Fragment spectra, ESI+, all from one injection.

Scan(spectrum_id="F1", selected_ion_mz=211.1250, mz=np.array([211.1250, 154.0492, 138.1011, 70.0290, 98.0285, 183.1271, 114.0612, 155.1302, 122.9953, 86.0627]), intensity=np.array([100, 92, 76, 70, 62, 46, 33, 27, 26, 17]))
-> No annotation. Elutes at 0.0 min.

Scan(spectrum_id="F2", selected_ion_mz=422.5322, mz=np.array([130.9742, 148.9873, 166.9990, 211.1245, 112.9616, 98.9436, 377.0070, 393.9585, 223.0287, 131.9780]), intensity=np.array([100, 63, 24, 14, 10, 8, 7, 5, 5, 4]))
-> Likely inorganic or metal-containing ion. Elutes at 0.2 min.

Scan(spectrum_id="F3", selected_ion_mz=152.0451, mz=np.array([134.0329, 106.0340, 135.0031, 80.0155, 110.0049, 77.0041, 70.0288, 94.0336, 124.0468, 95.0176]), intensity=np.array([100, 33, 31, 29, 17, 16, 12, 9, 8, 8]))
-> Low-mass fragments fit 70.0288 C3H4NO+. Elutes at 0.3 min.

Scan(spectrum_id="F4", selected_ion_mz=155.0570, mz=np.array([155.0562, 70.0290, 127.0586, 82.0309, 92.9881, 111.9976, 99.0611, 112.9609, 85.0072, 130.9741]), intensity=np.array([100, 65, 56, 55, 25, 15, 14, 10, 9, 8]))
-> Low-mass fragments fit 70.0290 C3H4NO+. Elutes at 0.4 min.

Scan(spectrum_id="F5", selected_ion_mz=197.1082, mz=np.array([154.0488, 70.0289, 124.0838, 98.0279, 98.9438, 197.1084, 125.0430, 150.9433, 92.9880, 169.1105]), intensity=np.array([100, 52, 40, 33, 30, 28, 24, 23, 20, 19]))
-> Unassigned. Elutes at 0.4 min.

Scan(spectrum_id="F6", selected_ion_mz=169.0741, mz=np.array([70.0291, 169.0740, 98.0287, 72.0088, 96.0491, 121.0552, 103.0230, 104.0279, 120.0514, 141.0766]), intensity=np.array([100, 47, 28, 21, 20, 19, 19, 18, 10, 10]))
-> Low-mass fragments fit 70.0291 C3H4NO+. Elutes at 0.6 min.

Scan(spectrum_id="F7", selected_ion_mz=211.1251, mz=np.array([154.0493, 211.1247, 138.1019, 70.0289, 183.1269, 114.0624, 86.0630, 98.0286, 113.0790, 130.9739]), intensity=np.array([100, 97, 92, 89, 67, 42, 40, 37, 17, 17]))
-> Unassigned. Elutes at 0.7 min.

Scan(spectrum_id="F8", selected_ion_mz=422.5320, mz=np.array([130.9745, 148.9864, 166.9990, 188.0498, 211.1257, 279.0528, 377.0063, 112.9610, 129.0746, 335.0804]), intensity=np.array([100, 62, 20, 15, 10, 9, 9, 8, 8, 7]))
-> Likely inorganic or metal-containing ion. Elutes at 0.8 min.

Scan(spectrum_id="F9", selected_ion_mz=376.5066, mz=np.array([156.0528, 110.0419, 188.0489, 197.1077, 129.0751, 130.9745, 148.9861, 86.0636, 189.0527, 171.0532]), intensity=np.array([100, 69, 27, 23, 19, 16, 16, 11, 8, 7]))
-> Likely inorganic or metal-containing ion. A better scan would help confirm this. Elutes at 0.8 min.

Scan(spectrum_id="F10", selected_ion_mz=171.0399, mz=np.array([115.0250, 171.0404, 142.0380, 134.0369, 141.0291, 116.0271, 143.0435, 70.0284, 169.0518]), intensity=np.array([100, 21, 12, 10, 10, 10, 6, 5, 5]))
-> Low-mass fragments fit 141.0291 C5H5N2O3+, 70.0284 C3H4NO+. Elutes at 0.8 min.

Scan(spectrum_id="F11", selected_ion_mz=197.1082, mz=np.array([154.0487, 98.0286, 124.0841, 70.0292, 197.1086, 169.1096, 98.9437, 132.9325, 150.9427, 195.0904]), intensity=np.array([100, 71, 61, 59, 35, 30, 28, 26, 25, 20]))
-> No annotation. Elutes at 0.9 min.

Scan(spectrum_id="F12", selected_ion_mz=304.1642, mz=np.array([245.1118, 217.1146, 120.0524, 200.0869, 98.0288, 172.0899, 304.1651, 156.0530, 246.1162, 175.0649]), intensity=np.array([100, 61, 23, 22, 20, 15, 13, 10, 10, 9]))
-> Reads as magnesium adduct ion (MgC14H29O3Cl+). Elutes at 1.0 min.

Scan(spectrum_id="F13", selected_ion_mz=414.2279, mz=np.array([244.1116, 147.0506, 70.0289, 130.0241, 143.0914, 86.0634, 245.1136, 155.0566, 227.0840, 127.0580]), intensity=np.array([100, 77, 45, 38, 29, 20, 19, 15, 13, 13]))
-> Reads as magnesium adduct ion (MgC18H36N3O4S+). Elutes at 1.2 min.

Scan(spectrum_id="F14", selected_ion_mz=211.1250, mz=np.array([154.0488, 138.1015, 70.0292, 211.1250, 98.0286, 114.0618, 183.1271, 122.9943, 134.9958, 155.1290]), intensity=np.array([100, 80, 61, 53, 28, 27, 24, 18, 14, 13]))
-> No annotation. Elutes at 1.2 min.

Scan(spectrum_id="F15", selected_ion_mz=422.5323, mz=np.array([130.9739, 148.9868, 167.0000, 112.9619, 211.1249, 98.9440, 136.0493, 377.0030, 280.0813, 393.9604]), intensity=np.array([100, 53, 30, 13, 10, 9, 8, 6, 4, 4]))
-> Likely inorganic or metal-containing ion. Elutes at 1.5 min.

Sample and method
Sample origin: Staphylococcus sp.
Mass spectrometer: impact HD
Setting: human skin isolate
Material: culture extract of skin isolate
Medium: TSB
Extract: SPE HLB, 100% MeOH elution
Project: Human Skin Microbiome Isolates
